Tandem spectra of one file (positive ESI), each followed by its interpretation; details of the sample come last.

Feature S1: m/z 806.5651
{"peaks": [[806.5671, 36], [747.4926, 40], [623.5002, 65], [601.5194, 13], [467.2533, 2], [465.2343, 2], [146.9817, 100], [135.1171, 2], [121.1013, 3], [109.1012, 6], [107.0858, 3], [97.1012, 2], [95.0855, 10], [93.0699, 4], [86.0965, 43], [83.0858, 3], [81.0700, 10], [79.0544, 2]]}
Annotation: Likely formula C44H82NO8P ([M+Na]+, ion C44H82NNaO8P+). Class: Glycerophospholipids. Estimated probability 0.82. Observed at 5.7 min.
Assigned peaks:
- 806.5671 = C44H82NNaO8P+ (precursor)
- 747.4926 = C41H73NaO8P+ (loss of C3H9N)
- 146.9817 = C2H5NaO4P+
- 109.1012 = C8H13+
- 95.0855 = C7H11+
- 86.0965 = C5H12N+
- 81.0700 = C6H9+

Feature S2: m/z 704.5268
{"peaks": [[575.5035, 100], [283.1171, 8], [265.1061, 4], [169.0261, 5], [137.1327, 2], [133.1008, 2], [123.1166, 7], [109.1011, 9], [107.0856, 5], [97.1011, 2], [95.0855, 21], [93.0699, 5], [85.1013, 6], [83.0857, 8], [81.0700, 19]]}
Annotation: [M+NH4]+ of C38H71O8P; a weak lead is CCCCCC=CCC=CCCCCCCCC(=O)OC(COC(=O)CCCCCCCCCCCCCCC)COP(=O)(O)OC or something close to it. Class: Glycerophospholipids. Estimated probability 0.55. Observed at 5.7 min.
Assigned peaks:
- 575.5035 = C37H67O4+
- 169.0261 = C4H10O5P+
- 123.1166 = C9H15+
- 109.1011 = C8H13+
- 107.0856 = C8H11+
- 95.0855 = C7H11+
- 93.0699 = C7H9+
- 85.1013 = C6H13+
- 83.0857 = C6H11+
- 81.0700 = C6H9+
Chance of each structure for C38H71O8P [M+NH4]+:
- CCCCCC=CCC=CCCCCCCCC(=O)OC(COC(=O)CCCCCCCCCCCCCCC)COP(=O)(O)OC 55%
- CCCCCC=CCC=CCCCCCCCC(=O)OCC(COP(=O)(O)OC)OC(=O)CCCCCCCCCCCCCCC (in silico) 4%
- CCCCCC=CCCCCCCCC(=O)OCC(COP(=O)(O)OC)OC(=O)CCCCCCCC=CCCCCCCCCC 3%
- not listed 38%

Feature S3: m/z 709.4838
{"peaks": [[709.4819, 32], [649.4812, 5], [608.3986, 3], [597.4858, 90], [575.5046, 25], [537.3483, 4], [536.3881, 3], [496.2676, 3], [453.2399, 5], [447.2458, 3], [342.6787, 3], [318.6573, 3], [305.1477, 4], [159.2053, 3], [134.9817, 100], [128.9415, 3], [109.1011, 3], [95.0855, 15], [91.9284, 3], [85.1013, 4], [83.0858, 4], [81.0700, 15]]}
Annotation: By mass alone: 95.0855 C7H11+, 81.0700 C6H9+. Observed at 5.7 min.

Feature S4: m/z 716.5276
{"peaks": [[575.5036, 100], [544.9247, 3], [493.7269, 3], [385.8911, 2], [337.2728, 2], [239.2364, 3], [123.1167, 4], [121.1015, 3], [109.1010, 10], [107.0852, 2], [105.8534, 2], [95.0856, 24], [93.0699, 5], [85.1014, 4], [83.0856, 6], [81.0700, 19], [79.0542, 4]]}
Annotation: Candidate ion formulas, none certain: C37H75NNaO10+ (86% of fragment height). By mass alone: 109.1010 C8H13+, 95.0856 C7H11+, 93.0699 C7H9+, 83.0856 C6H11+, 81.0700 C6H9+. Observed at 5.7 min.

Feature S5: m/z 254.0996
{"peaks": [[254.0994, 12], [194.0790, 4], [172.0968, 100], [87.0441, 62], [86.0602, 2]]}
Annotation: [M+Na]+ of C10H17NO5; best candidate, uncertain: 2-[acetyl(2-acetyloxyethyl)amino]ethyl acetate, CC(=O)OCCN(CCOC(C)=O)C(C)=O. Class: Carboxylic acids and derivatives. Estimated probability 0.65. Observed at 5.8 min.
Assigned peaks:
- 254.0994 = C10H17NNaO5+ (precursor)
- 194.0790 = C8H13NNaO3+ (loss of C2H4O2)
- 172.0968 = C8H14NO3+ (loss of C2H3NaO2)
- 87.0441 = C4H7O2+
Chance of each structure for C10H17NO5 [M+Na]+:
- 2-[acetyl(2-acetyloxyethyl)amino]ethyl acetate, CC(=O)OCCN(CCOC(C)=O)C(C)=O 65%
- not listed 35%

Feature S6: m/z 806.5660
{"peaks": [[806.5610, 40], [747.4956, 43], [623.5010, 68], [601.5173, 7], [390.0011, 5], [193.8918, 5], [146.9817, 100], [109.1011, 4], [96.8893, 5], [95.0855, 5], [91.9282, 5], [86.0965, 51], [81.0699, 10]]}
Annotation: Tentative composition C44H82NNaO8P+. Class: Glycerophospholipids. Estimated probability 0.63. Observed at 5.9 min.
Assigned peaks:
- 806.5610 = C44H82NNaO8P+ (precursor)
- 747.4956 = C41H73NaO8P+ (loss of C3H9N)
- 146.9817 = C2H5NaO4P+
- 109.1011 = C8H13+
- 95.0855 = C7H11+
- 86.0965 = C5H12N+
- 81.0699 = C6H9+

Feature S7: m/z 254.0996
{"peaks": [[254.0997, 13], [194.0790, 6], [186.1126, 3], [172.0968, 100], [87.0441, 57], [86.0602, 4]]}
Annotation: [M+Na]+ of C10H17NO5; best candidate, uncertain: 2-[acetyl(2-acetyloxyethyl)amino]ethyl acetate, CC(=O)OCCN(CCOC(C)=O)C(C)=O. Class: Carboxylic acids and derivatives. Estimated probability 0.65. Observed at 5.9 min.
Assigned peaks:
- 254.0997 = C10H17NNaO5+ (precursor)
- 194.0790 = C8H13NNaO3+ (loss of C2H4O2)
- 172.0968 = C8H14NO3+ (loss of C2H3NaO2)
- 87.0441 = C4H7O2+
Chance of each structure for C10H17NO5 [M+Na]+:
- 2-[acetyl(2-acetyloxyethyl)amino]ethyl acetate, CC(=O)OCCN(CCOC(C)=O)C(C)=O 65%
- not listed 35%

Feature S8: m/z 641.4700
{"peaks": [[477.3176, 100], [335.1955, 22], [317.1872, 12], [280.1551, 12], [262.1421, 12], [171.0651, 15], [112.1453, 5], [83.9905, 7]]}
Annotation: Tentative composition C35H65N2O8+. This ion alone may not settle the call. Estimated probability 0.67. Observed at 5.9 min.
Assigned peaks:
- 477.3176 = C23H45N2O8+
- 335.1955 = C18H27N2O4+
- 317.1872 = C18H25N2O3+
- 280.1551 = C15H22NO4+
- 171.0651 = C8H11O4+

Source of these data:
Sample origin: Zea mays, Bacillus subtilis
Instrument: Q-Exactive
Preparation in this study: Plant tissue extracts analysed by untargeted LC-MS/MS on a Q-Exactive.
Material: root
Time: time point T4
Data set: Corn Time Laps II
